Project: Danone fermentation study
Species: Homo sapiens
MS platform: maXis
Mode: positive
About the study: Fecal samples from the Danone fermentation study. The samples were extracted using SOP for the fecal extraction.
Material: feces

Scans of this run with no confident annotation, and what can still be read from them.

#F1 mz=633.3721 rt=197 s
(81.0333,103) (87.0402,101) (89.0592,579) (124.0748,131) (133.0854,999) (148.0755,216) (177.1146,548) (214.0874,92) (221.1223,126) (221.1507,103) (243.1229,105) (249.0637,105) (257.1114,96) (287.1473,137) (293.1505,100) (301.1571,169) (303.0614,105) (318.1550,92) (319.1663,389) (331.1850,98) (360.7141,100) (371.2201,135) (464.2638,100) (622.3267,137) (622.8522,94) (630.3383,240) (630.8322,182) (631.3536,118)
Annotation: Tentative composition C28H57O15+. This scan alone may not settle the call.

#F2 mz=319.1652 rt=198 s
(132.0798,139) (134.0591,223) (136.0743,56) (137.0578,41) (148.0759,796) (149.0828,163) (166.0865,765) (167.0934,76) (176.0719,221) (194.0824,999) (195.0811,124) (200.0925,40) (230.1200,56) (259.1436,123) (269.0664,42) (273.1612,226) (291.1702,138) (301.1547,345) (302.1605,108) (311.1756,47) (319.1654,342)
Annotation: Ion C17H23N2O4+, likely [M+H]+ of C17H22N2O4; structure open.
Annotated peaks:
m/z 132.0798 C9H10N+
m/z 134.0591 C8H8NO+
m/z 148.0759 C9H10NO+
m/z 149.0828 C9H11NO+•
m/z 166.0865 C9H12NO2+
m/z 195.0811 C14H11O+
m/z 200.0925 C9H14NO4+
m/z 259.1436 C15H19N2O2+ loss of C2H4O2
m/z 291.1702 C16H23N2O3+ loss of CO
m/z 301.1547 C17H21N2O3+ loss of H2O
m/z 319.1654 C17H23N2O4+ (precursor)

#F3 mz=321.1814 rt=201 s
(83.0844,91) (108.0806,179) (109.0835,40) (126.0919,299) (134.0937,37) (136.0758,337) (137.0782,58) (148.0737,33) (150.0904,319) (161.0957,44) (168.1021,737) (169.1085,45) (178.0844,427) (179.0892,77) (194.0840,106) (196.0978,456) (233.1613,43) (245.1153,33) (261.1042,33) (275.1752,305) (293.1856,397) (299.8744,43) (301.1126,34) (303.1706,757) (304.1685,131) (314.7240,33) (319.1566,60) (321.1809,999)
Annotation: Ion C17H25N2O4+, likely [M+H]+ of C17H24N2O4; structure open.
Annotated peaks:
m/z 108.0806 C7H10N+
m/z 126.0919 C7H12NO+
m/z 136.0758 C8H10NO+
m/z 150.0904 C9H12NO+
m/z 161.0957 C11H13O+
m/z 168.1021 C9H14NO2+
m/z 275.1752 C16H23N2O2+ loss of CH2O2
m/z 293.1856 C16H25N2O3+ loss of CO
m/z 303.1706 C17H23N2O3+ loss of H2O
m/z 321.1809 C17H25N2O4+ (precursor)

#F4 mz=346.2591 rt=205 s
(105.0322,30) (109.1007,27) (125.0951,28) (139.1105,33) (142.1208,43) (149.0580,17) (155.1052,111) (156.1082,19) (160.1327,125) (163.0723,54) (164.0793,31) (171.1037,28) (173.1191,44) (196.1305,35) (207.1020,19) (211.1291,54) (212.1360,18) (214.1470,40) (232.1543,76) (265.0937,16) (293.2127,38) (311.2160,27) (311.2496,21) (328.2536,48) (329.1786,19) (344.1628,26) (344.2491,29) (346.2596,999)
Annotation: Tentative composition C18H36NO5+.

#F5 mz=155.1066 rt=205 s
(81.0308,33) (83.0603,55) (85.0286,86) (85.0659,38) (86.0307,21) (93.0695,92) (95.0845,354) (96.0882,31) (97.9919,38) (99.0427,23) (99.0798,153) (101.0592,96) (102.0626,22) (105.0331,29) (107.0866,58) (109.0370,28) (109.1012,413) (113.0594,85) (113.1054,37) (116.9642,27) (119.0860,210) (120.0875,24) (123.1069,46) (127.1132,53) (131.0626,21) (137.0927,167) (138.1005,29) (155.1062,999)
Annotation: Ion C9H15O2+, likely [M+H]+ of C9H14O2; structure open. This scan alone may not settle the call.
Annotated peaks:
m/z 85.0286 C4H5O2+ loss of C5H10
m/z 93.0695 C7H9+ loss of C2H6O2
m/z 99.0798 C6H11O+ loss of C3H4O
m/z 101.0592 C5H9O2+ loss of C4H6
m/z 109.1012 C8H13+ loss of CH2O2
m/z 113.0594 C6H9O2+ loss of C3H6
m/z 119.0860 C9H11+ loss of 2 H2O
m/z 155.1062 C9H15O2+ (precursor)
Candidates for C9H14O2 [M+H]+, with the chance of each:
Octahydrocoumarin, trans-(-)-, O=C1CCC2CCCCC2O1 (0.30)
5-pent-1-enyloxolan-2-one, CCCC=CC1CCC(=O)O1 (0.16)
5-(3-methylbut-1-enyl)oxolan-2-one, CC(C)C=CC1CCC(=O)O1 (0.04)
5-(2,2-dimethylcyclopropyl)oxolan-2-one, CC1(C)CC1C1CCC(=O)O1 (0.03)
not listed (0.47)

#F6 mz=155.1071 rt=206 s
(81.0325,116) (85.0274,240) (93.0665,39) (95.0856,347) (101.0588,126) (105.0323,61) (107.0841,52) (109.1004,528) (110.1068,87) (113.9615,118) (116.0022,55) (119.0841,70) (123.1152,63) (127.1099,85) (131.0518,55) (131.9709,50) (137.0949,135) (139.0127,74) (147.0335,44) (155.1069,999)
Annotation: Ion formula C9H15O2+; adduct and structure open. This scan alone may not settle the call.
Annotated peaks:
m/z 81.0325 C5H5O+ loss of C4H10O
m/z 85.0274 C4H5O2+ loss of C5H10
m/z 95.0856 C7H11+ loss of C2H4O2
m/z 101.0588 C5H9O2+ loss of C4H6
m/z 109.1004 C8H13+ loss of CH2O2
m/z 155.1069 C9H15O2+ (precursor)
Candidates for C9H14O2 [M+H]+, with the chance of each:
Octahydrocoumarin, trans-(-)-, O=C1CCC2CCCCC2O1 (0.22)
5-(1-methylcyclobutyl)oxolan-2-one, CC1(C2CCC(=O)O2)CCC1 (0.10)
5-(3-methylbut-2-enyl)oxolan-2-one, CC(C)=CCC1CCC(=O)O1 (0.08)
5-[(Z)-pent-2-enyl]oxolan-2-one, CCC=CCC1CCC(=O)O1 (0.04)
not listed (0.56)

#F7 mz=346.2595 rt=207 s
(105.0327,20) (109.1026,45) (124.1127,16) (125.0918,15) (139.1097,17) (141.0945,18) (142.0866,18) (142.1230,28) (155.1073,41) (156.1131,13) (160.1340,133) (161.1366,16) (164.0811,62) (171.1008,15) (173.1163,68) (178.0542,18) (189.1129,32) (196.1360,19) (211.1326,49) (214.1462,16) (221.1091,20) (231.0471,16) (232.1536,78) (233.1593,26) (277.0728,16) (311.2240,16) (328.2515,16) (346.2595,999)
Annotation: Tentative composition C18H36NO5+. This scan alone may not settle the call.
Annotated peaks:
m/z 105.0327 C7H5O+
m/z 124.1127 C8H14N+
m/z 142.0866 C7H12NO2+
m/z 142.1230 C8H16NO+
m/z 155.1073 C9H15O2+
m/z 160.1340 C8H18NO2+
m/z 171.1008 C9H15O3+
m/z 173.1163 C9H17O3+
m/z 189.1129 C9H17O4+
m/z 232.1536 C11H22NO4+
m/z 346.2595 C18H36NO5+ (precursor)

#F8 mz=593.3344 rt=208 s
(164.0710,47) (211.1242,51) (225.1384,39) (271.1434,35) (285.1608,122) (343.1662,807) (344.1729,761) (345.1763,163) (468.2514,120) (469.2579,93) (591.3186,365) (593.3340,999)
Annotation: Ion C33H45N4O6+, likely [M+H]+ of C33H44N4O6; structure open.
Annotated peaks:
m/z 164.0710 C9H10NO2+
m/z 225.1384 C15H17N2+
m/z 271.1434 C16H19N2O2+
m/z 343.1662 C19H23N2O4+
m/z 344.1729 C19H24N2O4+•
m/z 468.2514 C31H34NO3+
m/z 469.2579 C28H37O6+
m/z 593.3340 C33H45N4O6+ (precursor)
Candidates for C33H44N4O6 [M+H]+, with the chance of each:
CCC1=C(C)C(=O)NC1CC1=NC(=Cc2[nH]c(CC3NC(=O)C(CC)C3C)c(C)c2CCC(=O)O)C(CCC(=O)O)=C1C (in silico) (0.12)
CCC=C(C)C(Cc1[nH]c(C=C2N=C(CC3NC(=O)C(C)=C3CC)C(C)=C2CCC(=O)O)c(CCC(=O)O)c1C)NC=O (0.04)
not listed (0.84)

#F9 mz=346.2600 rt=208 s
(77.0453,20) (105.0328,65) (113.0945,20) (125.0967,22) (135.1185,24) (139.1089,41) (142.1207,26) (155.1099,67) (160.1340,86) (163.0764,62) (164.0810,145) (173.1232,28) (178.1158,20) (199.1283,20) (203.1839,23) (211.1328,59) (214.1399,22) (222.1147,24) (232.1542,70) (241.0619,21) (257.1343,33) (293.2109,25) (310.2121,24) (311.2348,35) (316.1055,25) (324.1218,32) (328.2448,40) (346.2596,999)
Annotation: Tentative composition C18H36NO5+. This scan alone may not settle the call.

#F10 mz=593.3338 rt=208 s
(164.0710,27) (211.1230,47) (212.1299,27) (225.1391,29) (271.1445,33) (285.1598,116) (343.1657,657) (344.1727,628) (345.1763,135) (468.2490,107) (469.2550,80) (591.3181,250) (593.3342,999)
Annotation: Ion C33H45N4O6+, likely [M+H]+ of C33H44N4O6; structure open.
Annotated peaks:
m/z 164.0710 C9H10NO2+
m/z 211.1230 C14H15N2+
m/z 225.1391 C15H17N2+
m/z 271.1445 C16H19N2O2+
m/z 285.1598 C17H21N2O2+
m/z 343.1657 C19H23N2O4+
m/z 344.1727 C19H24N2O4+•
m/z 468.2490 C26H34N3O5+
m/z 593.3342 C33H45N4O6+ (precursor)
Candidates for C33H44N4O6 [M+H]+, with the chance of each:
CCC1=C(C)C(=O)NC1CC1=NC(=Cc2[nH]c(CC3NC(=O)C(CC)C3C)c(C)c2CCC(=O)O)C(CCC(=O)O)=C1C (in silico) (0.12)
CCC=C(C)C(Cc1[nH]c(C=C2N=C(CC3NC(=O)C(C)=C3CC)C(C)=C2CCC(=O)O)c(CCC(=O)O)c1C)NC=O (0.04)
not listed (0.84)

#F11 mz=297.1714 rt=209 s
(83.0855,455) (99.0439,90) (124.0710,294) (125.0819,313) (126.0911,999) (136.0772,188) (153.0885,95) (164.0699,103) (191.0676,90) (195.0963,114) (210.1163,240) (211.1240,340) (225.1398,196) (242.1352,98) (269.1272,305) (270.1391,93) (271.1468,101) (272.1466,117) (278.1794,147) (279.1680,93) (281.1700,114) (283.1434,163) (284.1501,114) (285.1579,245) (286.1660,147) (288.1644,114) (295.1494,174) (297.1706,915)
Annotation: Fragments with one fitting formula: 126.0911 C7H12NO+, 125.0819 C5H9N4+, 99.0439 C5H7O2+, 83.0855 C6H11+.

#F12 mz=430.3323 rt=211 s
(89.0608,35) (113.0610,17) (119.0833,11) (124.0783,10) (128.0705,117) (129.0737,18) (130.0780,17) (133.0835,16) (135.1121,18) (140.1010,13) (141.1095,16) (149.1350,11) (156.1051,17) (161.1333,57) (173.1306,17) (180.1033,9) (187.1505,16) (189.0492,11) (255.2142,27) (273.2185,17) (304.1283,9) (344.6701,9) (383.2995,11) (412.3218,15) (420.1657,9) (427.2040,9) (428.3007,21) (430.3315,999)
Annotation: Ion formula C27H44NO3+; adduct and structure open.

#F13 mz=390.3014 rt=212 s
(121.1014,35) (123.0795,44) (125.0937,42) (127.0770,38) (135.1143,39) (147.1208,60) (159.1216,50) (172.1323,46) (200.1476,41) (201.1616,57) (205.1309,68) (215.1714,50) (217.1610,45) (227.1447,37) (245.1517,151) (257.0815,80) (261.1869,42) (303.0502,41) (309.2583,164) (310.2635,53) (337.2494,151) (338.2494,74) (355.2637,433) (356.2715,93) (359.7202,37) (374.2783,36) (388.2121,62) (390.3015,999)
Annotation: Tentative composition C24H40NO3+.

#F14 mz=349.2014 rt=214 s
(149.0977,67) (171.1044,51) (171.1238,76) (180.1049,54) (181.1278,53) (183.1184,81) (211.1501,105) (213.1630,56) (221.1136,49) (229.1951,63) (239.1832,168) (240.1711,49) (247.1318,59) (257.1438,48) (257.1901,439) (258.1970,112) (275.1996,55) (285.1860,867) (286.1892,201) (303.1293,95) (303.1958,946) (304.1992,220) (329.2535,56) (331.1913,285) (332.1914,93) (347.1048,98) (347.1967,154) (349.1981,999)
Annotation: Precursor loses H2O to 331.1913, CH2O2 to 303.1958, CH2O2 + H2O to 285.1860. Fragments with one fitting formula: 171.1238 C7H15N4O+.

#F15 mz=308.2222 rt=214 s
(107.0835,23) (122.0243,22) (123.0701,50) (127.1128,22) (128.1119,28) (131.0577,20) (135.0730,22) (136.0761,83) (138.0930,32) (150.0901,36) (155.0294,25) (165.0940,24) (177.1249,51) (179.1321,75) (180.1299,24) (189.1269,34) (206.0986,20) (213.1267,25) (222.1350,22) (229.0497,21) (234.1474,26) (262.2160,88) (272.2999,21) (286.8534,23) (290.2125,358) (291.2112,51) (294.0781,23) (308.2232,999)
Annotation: Ion C18H30NO3+, likely [M+H]+ of C18H29NO3; structure open.
Annotated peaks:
m/z 122.0243 C6H4NO2+
m/z 136.0761 C8H10NO+
m/z 189.1269 C13H17O+
m/z 213.1267 C15H17O+ loss of C3H13NO2
m/z 262.2160 C17H28NO+ loss of CH2O2
m/z 290.2125 C18H28NO2+ loss of H2O
m/z 308.2232 C18H30NO3+ (precursor)
Candidates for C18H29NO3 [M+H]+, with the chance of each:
O=C(O)CC1(CN2CC3(CCCCC3)CC2=O)CCCCC1 (0.31)
not listed (0.69)
